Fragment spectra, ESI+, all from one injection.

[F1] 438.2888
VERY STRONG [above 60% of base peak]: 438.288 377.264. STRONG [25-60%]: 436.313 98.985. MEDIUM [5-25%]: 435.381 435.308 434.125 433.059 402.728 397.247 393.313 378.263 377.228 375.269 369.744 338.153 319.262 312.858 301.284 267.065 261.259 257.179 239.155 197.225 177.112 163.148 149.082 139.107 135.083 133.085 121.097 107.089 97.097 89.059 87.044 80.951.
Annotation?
Low-mass fragments fit 163.148 C12H19+, 89.059 C4H9O2+, 87.044 C4H7O2+. Commonly read as 89.059 (polyethylene glycol unit), though other structures fit. It comes off at 7.3 min.

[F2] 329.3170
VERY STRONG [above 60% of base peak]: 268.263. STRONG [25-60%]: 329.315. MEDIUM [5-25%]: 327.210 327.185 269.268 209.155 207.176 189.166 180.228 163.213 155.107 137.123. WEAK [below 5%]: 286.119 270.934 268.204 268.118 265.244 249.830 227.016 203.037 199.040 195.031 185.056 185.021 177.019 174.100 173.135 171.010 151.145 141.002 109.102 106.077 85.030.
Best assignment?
C19H41N2O2+; most likely C19H40N2O2 as [M+H]+. No structure assigned. A better scan would help confirm this. Confidence 0.81. It comes off at 5.5 min.
Annotated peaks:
- 155.107: C9H15O2+
- 268.263: C17H34NO+
- 329.315: precursor
Candidates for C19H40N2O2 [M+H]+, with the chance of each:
- N,N-dimethyl-3-(tetradecanoylamino)propan-1-amine oxide, CCCCCCCCCCCCCC(=O)NCCC[N+](C)(C)[O-] 30%
- other 70%

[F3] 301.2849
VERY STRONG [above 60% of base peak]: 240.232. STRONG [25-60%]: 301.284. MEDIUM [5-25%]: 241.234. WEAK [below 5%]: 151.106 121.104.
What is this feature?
Tentative composition C17H37N2O2+. The call may need more than this one scan. Confidence 0.76. It comes off at 4.8 min.
Annotated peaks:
- 240.232: C15H30NO+
- 301.284: precursor
Candidates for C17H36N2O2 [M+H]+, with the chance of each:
- lauramidopropyl dimethylamine oxide, CCCCCCCCCCCC(=O)NCCC[N+](C)(C)[O-] 20%
- other 80%

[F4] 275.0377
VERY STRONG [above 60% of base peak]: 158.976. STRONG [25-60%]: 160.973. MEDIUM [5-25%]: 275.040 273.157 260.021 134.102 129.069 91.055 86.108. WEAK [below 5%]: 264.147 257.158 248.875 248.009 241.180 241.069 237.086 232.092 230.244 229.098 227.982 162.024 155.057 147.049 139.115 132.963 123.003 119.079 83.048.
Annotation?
Reads as inorganic or metal-containing ion. Confidence 0.80. It comes off at 4.5 min.

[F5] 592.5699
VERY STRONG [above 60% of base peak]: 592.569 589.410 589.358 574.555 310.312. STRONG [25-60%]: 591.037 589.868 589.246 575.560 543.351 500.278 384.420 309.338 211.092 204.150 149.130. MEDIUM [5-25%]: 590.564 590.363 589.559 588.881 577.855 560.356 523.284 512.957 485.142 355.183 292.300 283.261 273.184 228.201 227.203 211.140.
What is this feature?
Tentative composition C38H74NO3+. A better scan would help confirm this. Some main peaks are unassigned, so the spectrum may be mixed. It comes off at 10.2 min.

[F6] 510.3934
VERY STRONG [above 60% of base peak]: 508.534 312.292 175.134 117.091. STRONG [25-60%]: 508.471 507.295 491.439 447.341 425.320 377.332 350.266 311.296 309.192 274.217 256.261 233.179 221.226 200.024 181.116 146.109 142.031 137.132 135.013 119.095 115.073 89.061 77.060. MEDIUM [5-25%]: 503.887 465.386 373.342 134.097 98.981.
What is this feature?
Tentative composition C31H53NNaO3+. Another ion of the same compound would help confirm this. It comes off at 8.6 min.

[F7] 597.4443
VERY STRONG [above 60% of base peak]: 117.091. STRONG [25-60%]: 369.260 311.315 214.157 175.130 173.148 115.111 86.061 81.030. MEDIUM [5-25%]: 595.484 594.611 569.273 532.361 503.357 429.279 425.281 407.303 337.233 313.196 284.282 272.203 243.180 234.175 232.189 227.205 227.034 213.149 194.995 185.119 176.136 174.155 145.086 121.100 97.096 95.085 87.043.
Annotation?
Low-mass fragments fit 145.086 C7H13O3+, 117.091 C6H13O2+, 95.085 C7H11+, 86.061 C4H8NO+. It comes off at 8.7 min.

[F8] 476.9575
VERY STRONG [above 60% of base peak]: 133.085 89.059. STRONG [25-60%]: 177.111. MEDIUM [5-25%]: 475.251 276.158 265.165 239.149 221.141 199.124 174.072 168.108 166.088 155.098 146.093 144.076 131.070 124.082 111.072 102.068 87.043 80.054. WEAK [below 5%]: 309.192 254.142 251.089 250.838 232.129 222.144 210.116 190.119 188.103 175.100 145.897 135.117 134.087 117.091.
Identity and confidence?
Low-mass fragments fit 144.076 C5H10N3O2+, 89.059 C4H9O2+, 87.043 C4H7O2+. Commonly read as 89.059 (polyethylene glycol unit), though other structures fit. It comes off at 3.7 min.

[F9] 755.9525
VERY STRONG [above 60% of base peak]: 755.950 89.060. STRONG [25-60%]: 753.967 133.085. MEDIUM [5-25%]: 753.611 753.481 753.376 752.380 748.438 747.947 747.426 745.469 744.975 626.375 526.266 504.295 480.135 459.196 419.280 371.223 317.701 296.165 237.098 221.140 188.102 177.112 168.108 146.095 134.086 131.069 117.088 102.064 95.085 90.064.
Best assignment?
Low-mass fragments fit 95.085 C7H11+, 89.060 C4H9O2+. Commonly read as 89.060 (polyethylene glycol unit), though other structures fit. It comes off at 3.7 min.

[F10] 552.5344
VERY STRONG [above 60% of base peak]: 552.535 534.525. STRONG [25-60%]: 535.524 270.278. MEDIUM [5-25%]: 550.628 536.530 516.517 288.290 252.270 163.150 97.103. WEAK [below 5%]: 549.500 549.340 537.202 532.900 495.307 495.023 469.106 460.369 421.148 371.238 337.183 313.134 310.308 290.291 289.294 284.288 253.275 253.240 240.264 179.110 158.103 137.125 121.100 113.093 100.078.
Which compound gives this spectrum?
Tentatively the lipid Cer 35:1;O2 (C35H69NO3, [M+H]+). A better scan would help confirm this. Confidence 0.69. It comes off at 9.7 min.
Annotated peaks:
- 270.278: C17H36NO+
- 288.290: C17H38NO2+
- 534.525: C35H68NO2+
- 552.535: precursor

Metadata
Source: Homo sapiens
MS platform: maXis impact HD
This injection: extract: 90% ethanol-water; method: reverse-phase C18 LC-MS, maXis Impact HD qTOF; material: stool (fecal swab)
Project: American Gut Phase 1 - Metabolomics
Accession: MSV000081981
